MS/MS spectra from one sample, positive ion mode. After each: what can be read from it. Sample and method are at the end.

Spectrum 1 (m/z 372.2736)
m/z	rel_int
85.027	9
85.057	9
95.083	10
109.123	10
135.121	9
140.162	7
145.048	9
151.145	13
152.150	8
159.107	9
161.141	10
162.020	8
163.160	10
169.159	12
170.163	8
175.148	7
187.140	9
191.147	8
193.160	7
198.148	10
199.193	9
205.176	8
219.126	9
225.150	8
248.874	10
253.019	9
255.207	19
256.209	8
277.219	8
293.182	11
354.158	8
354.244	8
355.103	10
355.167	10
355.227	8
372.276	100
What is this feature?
Tentative composition C20H38NO5+. The call may need more than this one scan. RT 4.5 min.

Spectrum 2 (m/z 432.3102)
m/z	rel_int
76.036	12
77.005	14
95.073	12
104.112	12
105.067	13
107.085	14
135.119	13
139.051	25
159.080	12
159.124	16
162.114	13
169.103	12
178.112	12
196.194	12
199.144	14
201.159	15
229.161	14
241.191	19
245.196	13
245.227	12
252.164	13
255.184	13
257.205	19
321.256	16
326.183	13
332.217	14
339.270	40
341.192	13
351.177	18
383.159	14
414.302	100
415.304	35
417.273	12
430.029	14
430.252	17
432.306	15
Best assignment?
Tentative composition C26H42NO4+. Much of the strong signal is not assigned to this ion. RT 4.8 min.

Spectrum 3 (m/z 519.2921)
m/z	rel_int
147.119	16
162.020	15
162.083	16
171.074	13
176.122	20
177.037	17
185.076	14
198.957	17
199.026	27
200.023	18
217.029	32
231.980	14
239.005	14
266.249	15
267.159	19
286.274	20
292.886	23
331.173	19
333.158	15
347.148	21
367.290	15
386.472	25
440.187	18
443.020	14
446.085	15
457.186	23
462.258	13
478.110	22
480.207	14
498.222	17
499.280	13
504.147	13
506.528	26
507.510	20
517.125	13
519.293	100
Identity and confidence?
Tentative composition C27H44NaO8+. Much of the strong signal is not assigned to this ion. RT 4.6 min.

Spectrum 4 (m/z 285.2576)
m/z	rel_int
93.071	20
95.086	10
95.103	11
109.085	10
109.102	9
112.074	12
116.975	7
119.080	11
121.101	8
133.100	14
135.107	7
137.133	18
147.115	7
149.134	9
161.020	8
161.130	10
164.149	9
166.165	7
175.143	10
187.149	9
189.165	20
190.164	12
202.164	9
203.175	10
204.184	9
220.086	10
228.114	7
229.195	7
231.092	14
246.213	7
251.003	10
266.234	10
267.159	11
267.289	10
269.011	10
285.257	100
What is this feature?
Tentative composition C21H33+. A better scan would help confirm this. RT 4.5 min.

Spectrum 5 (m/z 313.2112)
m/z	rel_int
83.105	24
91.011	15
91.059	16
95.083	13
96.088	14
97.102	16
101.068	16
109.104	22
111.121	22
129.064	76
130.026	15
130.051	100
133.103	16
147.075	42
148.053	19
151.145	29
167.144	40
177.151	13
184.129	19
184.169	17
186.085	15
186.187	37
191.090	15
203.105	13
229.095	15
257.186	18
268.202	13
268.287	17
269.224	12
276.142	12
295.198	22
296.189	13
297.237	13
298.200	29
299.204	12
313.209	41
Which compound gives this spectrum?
Likely formula C16H28N2O4 ([M+H]+, ion C16H29N2O4+). RT 4.4 min.

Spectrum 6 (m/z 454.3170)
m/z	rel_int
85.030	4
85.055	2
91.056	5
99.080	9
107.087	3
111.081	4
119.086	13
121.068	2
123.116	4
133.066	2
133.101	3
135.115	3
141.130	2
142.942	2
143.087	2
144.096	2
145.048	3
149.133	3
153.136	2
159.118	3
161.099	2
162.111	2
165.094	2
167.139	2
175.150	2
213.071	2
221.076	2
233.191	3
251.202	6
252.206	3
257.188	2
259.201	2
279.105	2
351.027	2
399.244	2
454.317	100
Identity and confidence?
Candidate ion formulas, none certain: C25H44NO6+ 0.54. Assuming C25H44NO6+: fragment formulas: 251.202 C16H27O2+, 233.191 C16H25O+, 175.150 C13H19+, 162.111 C7H16NO3+, 159.118 C12H15+, 149.133 C11H17+, 145.048 C6H9O4+, 143.087 C11H11+, 133.101 C10H13+, 133.066 C9H9O+, 123.116 C9H15+, 119.086 C9H11+, 111.081 C7H11O+, 107.087 C8H11+, 99.080 C6H11O+, 91.056 C7H7+, 85.030 C4H5O2+. RT 4.5 min.

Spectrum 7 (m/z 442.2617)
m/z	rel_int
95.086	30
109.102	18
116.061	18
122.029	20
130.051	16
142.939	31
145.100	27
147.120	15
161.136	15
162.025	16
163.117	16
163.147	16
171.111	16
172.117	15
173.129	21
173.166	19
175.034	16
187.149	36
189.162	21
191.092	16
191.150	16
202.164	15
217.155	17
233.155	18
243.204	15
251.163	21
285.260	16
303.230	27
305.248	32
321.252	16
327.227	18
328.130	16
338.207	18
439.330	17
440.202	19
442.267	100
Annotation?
Likely formula C23H39NO5S ([M+H]+, ion C23H40NO5S+). A better scan would help confirm this. Estimated probability 0.79. RT 4.5 min.
Assigned peaks: 442.267 C23H40NO5S+ precursor; 303.230 C20H31O2+ (loss of C3H9NO3S); 251.163 C15H23O3+ (loss of C8H17NO2S); 202.164 C11H24NS+; 191.092 C8H15O5+; 189.162 C14H21+; 187.149 C14H19+; 172.117 C9H18NS+; 163.147 C12H19+; 163.117 C8H19OS+; 161.136 C9H21S+; 147.120 C8H19S+; 145.100 C11H13+; 130.051 C5H8NO3+; 109.102 C8H13+; 95.086 C7H11+

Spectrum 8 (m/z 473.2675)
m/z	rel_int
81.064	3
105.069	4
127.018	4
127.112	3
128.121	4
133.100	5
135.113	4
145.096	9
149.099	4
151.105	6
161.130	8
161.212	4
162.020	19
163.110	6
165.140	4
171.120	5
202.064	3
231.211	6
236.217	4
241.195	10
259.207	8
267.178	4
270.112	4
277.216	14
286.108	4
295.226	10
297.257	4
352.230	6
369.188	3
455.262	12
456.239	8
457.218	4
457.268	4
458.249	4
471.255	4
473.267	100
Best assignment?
Mass differences fit NH3 to 456.239. Fragments with one fitting formula: 165.140 C10H17N2+, 145.096 C6H13N2O2+. Candidate ion formulas, none certain: C23H41N2O6S+ 0.46; C26H38ClN4O2+ 0.08. RT 4.5 min.

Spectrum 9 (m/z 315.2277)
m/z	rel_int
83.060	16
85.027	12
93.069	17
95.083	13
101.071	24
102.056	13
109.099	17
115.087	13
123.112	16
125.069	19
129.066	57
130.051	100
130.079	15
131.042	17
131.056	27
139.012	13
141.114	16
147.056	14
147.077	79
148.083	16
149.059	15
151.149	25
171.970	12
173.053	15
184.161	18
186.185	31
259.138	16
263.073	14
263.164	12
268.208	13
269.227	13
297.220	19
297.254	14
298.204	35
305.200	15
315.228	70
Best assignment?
Tentatively 5-amino-5-oxo-2-(undecanoylamino)pentanoic acid, CCCCCCCCCCC(=O)NC(CCC(N)=O)C(=O)O or a related isomer (C16H30N2O4, [M+H]+). Class: Carboxylic acids and derivatives. Estimated probability 0.51. RT 4.4 min.
Assigned peaks: 315.228 C16H31N2O4+ precursor; 298.204 C16H28NO4+ (loss of NH3); 297.220 C16H29N2O3+ (loss of H2O); 186.185 C11H24NO+ (loss of C5H7NO3); 151.149 C11H19+ (loss of C5H12N2O4); 149.059 C9H9O2+ (loss of C7H22N2O2); 147.077 C5H11N2O3+ (loss of C11H20O); 147.056 C8H7N2O+ (loss of C8H24O3); 130.051 C5H8NO3+ (loss of C11H23NO); 129.066 C5H9N2O2+ (loss of C11H22O2); 115.087 C5H11N2O+; 102.056 C4H8NO2+; 101.071 C4H9N2O+; 93.069 C7H9+; 85.027 C4H5O2+; 83.060 C4H7N2+
Possible structures for C16H30N2O4 [M+H]+ (probability): 5-amino-5-oxo-2-(undecanoylamino)pentanoic acid, CCCCCCCCCCC(=O)NC(CCC(N)=O)C(=O)O, p=0.26; not listed, p=0.74

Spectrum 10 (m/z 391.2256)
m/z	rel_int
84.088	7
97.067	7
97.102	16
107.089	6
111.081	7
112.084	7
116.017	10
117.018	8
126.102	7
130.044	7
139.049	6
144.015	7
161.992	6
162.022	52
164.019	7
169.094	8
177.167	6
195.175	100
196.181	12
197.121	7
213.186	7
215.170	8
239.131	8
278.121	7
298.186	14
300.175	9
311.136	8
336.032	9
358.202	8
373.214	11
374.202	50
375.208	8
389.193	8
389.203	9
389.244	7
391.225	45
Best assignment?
Mass differences fit NH3 to 374.202, H2O to 373.214. Fragments with one fitting formula: 97.102 C7H13+. Candidate ion formulas, none certain: C18H35N2O5S+ 0.35. RT 4.4 min.

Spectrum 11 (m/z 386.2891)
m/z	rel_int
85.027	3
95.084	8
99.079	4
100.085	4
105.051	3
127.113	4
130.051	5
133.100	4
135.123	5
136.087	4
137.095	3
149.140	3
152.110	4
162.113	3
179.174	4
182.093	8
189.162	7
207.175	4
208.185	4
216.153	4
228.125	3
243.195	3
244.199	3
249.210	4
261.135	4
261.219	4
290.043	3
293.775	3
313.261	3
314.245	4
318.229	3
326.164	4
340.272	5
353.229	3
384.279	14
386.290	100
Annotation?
Mass differences fit C5H8 to 318.229. Fragments with one fitting formula: 149.140 C5H17N4O+, 100.085 C4H10N3+. RT 4.3 min.

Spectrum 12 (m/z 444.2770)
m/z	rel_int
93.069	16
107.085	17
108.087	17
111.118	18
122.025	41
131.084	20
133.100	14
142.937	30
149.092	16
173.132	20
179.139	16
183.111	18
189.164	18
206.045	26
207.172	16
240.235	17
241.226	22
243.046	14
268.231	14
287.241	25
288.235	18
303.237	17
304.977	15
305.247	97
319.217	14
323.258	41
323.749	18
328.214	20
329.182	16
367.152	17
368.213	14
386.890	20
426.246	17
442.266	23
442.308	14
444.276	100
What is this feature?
Tentative composition C23H42NO5S+. Estimated probability 0.58. RT 4.6 min.
Assigned peaks: 444.276 C23H42NO5S+ precursor; 328.214 C17H30NO5+ (loss of C6H12S); 323.258 C20H35O3+ (loss of C3H7NO2S); 305.247 C20H33O2+ (loss of C3H9NO3S); 303.237 C17H35O2S+ (loss of C6H7NO3); 287.241 C17H35OS+ (loss of C6H7NO4); 240.235 C15H30NO+; 189.164 C14H21+; 173.132 C13H17+; 133.100 C10H13+; 131.084 C10H11+; 111.118 C8H15+; 107.085 C8H11+; 93.069 C7H9+
Possible structures for C23H41NO5S [M+H]+ (probability): CCCCCCCCCCCCC#CC(SCC(N)C(=O)O)C(O)CCCC(=O)O, p=0.13; not listed, p=0.87

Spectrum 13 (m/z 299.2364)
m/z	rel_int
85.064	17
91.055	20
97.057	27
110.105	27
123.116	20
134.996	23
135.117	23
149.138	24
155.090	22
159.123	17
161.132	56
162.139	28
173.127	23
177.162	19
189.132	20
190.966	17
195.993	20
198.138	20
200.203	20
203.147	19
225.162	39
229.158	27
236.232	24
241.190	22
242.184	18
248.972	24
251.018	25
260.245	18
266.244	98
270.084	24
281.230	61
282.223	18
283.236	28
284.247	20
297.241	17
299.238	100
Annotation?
Tentative composition C21H31O+. A better scan would help confirm this. Much of the strong signal is not assigned to this ion. RT 4.6 min.

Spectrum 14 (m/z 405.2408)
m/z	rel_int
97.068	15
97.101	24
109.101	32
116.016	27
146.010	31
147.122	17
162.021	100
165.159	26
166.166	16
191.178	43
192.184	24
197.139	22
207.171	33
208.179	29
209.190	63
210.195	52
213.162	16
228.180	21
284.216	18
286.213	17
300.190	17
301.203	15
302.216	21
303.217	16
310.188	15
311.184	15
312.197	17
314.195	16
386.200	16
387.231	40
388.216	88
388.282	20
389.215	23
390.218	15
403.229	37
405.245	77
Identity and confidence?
Mass differences fit NH3 to 388.216, H2O to 387.231. Fragments with one fitting formula: 97.101 C7H13+. RT 4.6 min.

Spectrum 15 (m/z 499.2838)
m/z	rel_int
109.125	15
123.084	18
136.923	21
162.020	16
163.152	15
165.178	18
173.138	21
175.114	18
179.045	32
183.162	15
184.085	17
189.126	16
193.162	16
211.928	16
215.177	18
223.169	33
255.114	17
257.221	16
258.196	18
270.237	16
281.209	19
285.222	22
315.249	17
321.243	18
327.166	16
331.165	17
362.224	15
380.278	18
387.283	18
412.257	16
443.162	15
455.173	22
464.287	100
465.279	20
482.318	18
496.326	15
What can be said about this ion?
Tentatively Leukotriene D-3, CCCCCCCCC=CC=CC=CC(SCC(N)C(=O)NCC(=O)O)C(O)CCCC(=O)O or a related isomer (C25H42N2O6S, [M+H]+). A better scan would help confirm this. Estimated probability 0.66. RT 4.4 min.
Assigned peaks: 380.278 C22H38NO4+ (loss of C3H5NO2S); 331.165 C15H27N2O4S+ (loss of C10H16O2); 327.166 C17H27O4S+ (loss of C8H16N2O2); 315.249 C17H35N2OS+ (loss of C8H8O5); 257.221 C14H29N2O2+; 223.169 C14H23O2+; 189.126 C13H17O+; 179.045 C8H7N2O3+; 175.114 C9H19OS+; 173.138 C10H21S+
Possible structures for C25H42N2O6S [M+H]+ (probability): Leukotriene D-3, CCCCCCCCC=CC=CC=CC(SCC(N)C(=O)NCC(=O)O)C(O)CCCC(=O)O, p=0.66; not listed, p=0.34

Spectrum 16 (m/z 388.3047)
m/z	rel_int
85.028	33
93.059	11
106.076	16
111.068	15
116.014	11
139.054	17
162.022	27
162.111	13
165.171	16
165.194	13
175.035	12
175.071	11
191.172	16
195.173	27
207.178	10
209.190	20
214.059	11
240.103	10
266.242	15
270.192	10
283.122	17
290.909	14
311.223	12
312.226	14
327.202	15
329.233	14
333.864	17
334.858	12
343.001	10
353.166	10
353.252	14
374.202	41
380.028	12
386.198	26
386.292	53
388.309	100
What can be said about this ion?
Tentative composition C21H42NO5+. A better scan would help confirm this. RT 4.4 min.

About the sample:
Sample origin: Homo sapiens
Instrument: maXis
Study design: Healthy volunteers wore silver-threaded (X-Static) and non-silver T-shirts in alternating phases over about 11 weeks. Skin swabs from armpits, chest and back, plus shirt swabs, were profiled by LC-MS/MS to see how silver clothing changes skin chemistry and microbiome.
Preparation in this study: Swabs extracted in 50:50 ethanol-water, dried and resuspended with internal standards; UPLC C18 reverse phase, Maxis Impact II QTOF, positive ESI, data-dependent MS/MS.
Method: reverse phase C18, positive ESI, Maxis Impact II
Clinical group: healthy
Time: Week 7
Material: skin swab, armpit
Dataset: Lululemon clothes study
